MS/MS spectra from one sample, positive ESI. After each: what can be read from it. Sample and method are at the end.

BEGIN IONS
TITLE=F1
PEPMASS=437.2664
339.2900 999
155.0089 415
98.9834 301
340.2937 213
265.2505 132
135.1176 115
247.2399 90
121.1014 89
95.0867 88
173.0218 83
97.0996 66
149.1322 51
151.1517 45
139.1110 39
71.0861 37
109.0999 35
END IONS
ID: C21H42O7P+; most likely C21H41O7P as [M+H]+. No structure assigned. Likely class: Glycerophospholipids. This scan alone may not settle the call. Estimated probability 0.92. Eluted at 455 s.
Fragment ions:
- 339.2900 C21H39O3+ (H3PO4 lost)
- 149.1322 C11H17+
- 135.1176 C10H15+
- 121.1014 C9H13+
- 98.9834 H4O4P+
Chance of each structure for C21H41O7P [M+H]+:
- CCCCCCC=CCCCCCCCC(=O)OCC(O)COP(=O)(O)OCC (in silico) (17%)
- other (83%)

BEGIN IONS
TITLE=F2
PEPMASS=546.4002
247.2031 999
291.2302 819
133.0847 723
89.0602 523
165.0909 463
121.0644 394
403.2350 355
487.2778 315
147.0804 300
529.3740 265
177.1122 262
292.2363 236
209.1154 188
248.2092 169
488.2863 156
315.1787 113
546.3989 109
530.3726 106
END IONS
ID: Ion formula C29H56NO8+; adduct and structure open. This scan alone may not settle the call. Eluted at 458 s.

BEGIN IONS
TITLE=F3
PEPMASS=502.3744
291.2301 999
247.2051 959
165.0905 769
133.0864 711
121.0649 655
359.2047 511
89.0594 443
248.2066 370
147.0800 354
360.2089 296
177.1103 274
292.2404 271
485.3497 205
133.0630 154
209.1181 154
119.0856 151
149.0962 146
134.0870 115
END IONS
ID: Ion formula C27H52NO7+; adduct and structure open. Likely class: Benzene and substituted derivatives. Estimated probability 1.00. Eluted at 459 s.
Fragment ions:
- 359.2047 C18H31O7+
- 292.2404 C19H32O2+•
- 247.2051 C17H27O+
- 165.0905 C10H13O2+
- 149.0962 C10H13O+
- 147.0800 C10H11O+
- 121.0649 C8H9O+
- 119.0856 C9H11+

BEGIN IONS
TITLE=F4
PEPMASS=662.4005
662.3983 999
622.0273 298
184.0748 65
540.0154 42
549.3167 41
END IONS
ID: Ion formula probably C33H61NO10P+. This scan alone may not settle the call. Eluted at 475 s.

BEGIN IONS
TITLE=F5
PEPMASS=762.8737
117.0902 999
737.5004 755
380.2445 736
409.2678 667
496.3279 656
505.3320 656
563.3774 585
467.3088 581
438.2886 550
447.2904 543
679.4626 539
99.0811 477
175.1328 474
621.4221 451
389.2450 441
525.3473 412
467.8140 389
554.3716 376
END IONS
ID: Low-mass fragments fit 99.0811 C6H11O+. No confident formula. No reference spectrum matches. Eluted at 582 s.

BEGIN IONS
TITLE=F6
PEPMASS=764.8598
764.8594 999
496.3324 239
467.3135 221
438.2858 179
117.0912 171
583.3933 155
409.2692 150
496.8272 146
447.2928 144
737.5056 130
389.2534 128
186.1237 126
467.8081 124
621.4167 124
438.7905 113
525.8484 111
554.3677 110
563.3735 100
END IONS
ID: Low-mass fragments fit 117.0912 C6H13O2+. No confident formula. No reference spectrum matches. Eluted at 583 s.

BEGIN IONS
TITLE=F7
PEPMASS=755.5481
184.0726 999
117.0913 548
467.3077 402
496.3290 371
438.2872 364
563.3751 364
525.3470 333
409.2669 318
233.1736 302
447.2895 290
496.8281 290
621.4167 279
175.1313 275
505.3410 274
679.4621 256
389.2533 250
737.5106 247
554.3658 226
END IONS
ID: Low-mass fragments fit 117.0913 C6H13O2+. No confident formula. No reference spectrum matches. Eluted at 586 s.

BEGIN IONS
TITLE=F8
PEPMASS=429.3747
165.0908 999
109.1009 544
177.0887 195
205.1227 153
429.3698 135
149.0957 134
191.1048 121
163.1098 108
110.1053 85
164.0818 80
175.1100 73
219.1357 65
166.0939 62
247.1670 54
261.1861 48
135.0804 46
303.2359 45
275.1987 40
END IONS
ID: Ion formula C29H49O2+; adduct and structure open. Likely class: Prenol lipids. This scan alone may not settle the call. Estimated probability 0.91. Eluted at 587 s.
Fragment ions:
- 429.3698 C29H49O2+ (precursor)
- 205.1227 C13H17O2+
- 165.0908 C10H13O2+
- 149.0957 C10H13O+
- 135.0804 C9H11O+
- 109.1009 C8H13+
Chance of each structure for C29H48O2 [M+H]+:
- C=C(C)CCCC(C)CCCC(C)CCCC1(C)CCc2c(C)c(O)c(C)c(C)c2O1 (30%)
- C=C(C)C(CCC(C)CCCC(C)C)CCC1(C)CCc2c(C)c(O)c(C)c(C)c2O1 (3%)
- other (67%)

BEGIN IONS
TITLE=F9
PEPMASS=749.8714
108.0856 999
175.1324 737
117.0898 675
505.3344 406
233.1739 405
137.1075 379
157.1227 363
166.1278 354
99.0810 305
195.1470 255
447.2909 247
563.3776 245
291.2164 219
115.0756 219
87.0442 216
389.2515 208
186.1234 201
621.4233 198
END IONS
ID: Low-mass fragments fit 157.1227 C9H17O2+, 137.1075 C8H13N2+, 115.0756 C6H11O2+, 99.0810 C6H11O+, 87.0442 C4H7O2+. No confident formula. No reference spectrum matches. Eluted at 588 s.

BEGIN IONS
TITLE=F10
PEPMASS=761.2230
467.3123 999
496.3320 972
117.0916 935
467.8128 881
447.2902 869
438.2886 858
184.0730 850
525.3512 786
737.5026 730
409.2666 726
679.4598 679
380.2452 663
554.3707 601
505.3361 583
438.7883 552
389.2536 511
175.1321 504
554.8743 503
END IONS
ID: Low-mass fragments fit 117.0916 C6H13O2+. No confident formula. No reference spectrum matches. Eluted at 589 s.

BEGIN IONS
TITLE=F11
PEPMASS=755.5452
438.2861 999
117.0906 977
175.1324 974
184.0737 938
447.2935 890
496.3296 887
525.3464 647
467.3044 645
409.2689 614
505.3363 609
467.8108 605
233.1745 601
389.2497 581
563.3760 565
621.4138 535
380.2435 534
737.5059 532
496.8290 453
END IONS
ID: No confident formula. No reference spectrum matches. Eluted at 595 s.

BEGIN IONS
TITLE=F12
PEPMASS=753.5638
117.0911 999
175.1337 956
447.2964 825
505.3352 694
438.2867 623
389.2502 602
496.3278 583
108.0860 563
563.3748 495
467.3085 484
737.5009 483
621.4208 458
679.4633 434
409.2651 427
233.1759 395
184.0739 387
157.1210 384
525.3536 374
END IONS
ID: Ion formula probably C43H79NO7P+. What was isolated is the M+1 isotope of that ion. Eluted at 596 s.

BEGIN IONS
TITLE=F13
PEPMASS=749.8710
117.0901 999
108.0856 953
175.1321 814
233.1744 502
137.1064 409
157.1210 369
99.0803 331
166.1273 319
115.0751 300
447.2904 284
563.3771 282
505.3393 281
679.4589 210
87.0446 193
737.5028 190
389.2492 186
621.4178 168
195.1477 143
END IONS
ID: Low-mass fragments fit 137.1064 C8H13N2+, 115.0751 C6H11O2+, 99.0803 C6H11O+, 87.0446 C4H7O2+. No confident formula. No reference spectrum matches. Eluted at 597 s.

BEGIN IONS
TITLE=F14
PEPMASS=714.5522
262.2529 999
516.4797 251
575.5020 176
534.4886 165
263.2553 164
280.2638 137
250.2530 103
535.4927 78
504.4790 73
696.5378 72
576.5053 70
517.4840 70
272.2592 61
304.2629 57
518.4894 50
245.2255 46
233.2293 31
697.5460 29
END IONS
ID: Tentatively the lipid HexCer 34:2;O3 (C40H75NO9, [M+H]+). Estimated probability 0.52. Eluted at 597 s.
Fragment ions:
- 696.5378 C40H74NO8+ (H2O lost)
- 575.5020 C37H67O4+
- 534.4886 C34H64NO3+
- 504.4790 C33H62NO2+
- 304.2629 C20H34NO+
- 280.2638 C18H34NO+
- 272.2592 C16H34NO2+
- 262.2529 C18H32N+
- 250.2530 C17H32N+
- 245.2255 C18H29+

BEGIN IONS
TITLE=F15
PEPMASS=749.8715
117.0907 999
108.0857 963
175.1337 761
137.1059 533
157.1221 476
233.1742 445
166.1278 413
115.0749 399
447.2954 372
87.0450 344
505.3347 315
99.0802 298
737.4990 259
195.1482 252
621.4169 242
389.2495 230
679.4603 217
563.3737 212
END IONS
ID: Low-mass fragments fit 157.1221 C9H17O2+, 99.0802 C6H11O+. No confident formula. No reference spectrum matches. Eluted at 598 s.

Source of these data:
Source given for the study: food metagenome
Instrument: maXis
Material: food and beverage
Extract: ethanol
Method: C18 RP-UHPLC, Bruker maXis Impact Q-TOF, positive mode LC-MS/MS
Project: Global Foodomics dataset 3500
Accession: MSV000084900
